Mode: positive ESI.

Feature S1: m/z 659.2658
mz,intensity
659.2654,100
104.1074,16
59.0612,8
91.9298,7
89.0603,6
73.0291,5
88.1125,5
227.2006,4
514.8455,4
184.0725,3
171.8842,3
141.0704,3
Tentative composition C33H50KO7P2+. This ion alone may not settle the call. Retention time: 412 s.

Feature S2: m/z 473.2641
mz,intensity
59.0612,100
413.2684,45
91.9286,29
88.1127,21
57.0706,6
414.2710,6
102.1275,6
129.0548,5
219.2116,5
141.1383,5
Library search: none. Candidate ion formulas, none certain: C26H37N2O6+ (score 0.29, explains 81%). By mass alone: 102.1275 C6H16N+, 88.1127 C5H14N+, 59.0612 C2H7N2+, 57.0706 C4H9+. Retention time: 412 s.

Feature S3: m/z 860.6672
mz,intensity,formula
89.0603,100,C4H9O2+
133.0858,44,C6H13O3+
91.9311,30,
860.6588,28,
71.0861,26,C5H11+
184.0736,24,
85.1020,20,C6H13+
177.1120,10,C8H17O4+
341.3417,9,C22H45O2+
843.6215,7,
69.0707,7,C5H9+
87.0447,6,C4H7O2+
225.8788,5,
298.8474,5,
220.7711,5,
67.9565,5,
[M+NH4]+ of C44H90O14; a weak lead is CCCCCCCCCCCCCCCCCCOCCOCCOCCOCCOCCOCCOCCOCCOCCOCCOCCOCCOCCO or something close to it. Retention time: 414 s.
Chance of each structure for C44H90O14 [M+NH4]+: 0.60 CCCCCCCCCCCCCCCCCCOCCOCCOCCOCCOCCOCCOCCOCCOCCOCCOCCOCCOCCO; 0.40 other

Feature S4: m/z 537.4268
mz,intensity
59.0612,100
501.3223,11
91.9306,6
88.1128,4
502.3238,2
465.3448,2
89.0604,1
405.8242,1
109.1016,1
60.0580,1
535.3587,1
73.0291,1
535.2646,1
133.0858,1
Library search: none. Candidate ion formulas, none certain: C31H57N2O5+ (score 0.11, explains 64%). By mass alone: 59.0612 C2H7N2+. Retention time: 415 s.

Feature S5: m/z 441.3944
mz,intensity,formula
59.0612,100,
71.0861,39,C5H11+
129.0551,29,C6H9O3+
57.0707,28,C4H9+
101.0602,27,C5H9O2+
147.0653,20,C6H11O4+
111.0443,18,C6H7O2+
85.1018,13,C6H13+
91.9298,5,
111.9911,4,
94.9473,3,
Likely formula C27H52O4 ([M+H]+, ion C27H53O4+). Retention time: 415 s.
Chance of each structure for C27H52O4 [M+H]+: 0.14 CCCCCCCCCCCCCOC(=O)CCCCC(=O)OCCCCCCCC (in silico); 0.86 other

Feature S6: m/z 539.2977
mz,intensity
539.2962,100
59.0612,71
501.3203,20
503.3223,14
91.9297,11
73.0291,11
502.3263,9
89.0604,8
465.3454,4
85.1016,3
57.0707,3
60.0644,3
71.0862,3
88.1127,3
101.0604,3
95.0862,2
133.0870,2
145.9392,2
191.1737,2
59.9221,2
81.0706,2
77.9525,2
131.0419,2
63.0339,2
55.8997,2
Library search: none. No formula scored well. Precursor loses HCl to 503.3223. By mass alone: 89.0604 C4H9O2+, 73.0291 C3H5O2+, 59.0612 C2H7N2+. Retention time: 416 s.

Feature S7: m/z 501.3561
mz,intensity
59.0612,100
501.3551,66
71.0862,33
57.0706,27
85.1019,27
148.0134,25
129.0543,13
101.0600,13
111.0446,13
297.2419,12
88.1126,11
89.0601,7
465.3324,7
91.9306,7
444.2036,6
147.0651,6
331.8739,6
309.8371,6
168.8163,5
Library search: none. No formula scored well. By mass alone: 89.0601 C4H9O2+, 88.1126 C5H14N+, 85.1019 C6H13+, 71.0862 C5H11+, 59.0612 C2H7N2+, 57.0706 C4H9+. Retention time: 416 s.

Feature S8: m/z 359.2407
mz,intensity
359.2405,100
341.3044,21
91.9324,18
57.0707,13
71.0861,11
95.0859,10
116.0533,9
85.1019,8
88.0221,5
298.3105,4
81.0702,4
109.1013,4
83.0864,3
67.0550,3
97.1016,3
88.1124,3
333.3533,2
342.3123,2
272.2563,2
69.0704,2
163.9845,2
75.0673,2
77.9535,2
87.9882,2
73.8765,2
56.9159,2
Ion formula C17H36NaO6+; adduct and structure open. This ion alone may not settle the call. Retention time: 422 s.

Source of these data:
Organism: Homo sapiens
Instrument: Q-Exactive
Preparation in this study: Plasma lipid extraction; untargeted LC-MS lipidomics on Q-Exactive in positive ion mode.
Method: positive mode LC-MS, Q-Exactive
Clinical group: normal control
Material: plasma
Dataset: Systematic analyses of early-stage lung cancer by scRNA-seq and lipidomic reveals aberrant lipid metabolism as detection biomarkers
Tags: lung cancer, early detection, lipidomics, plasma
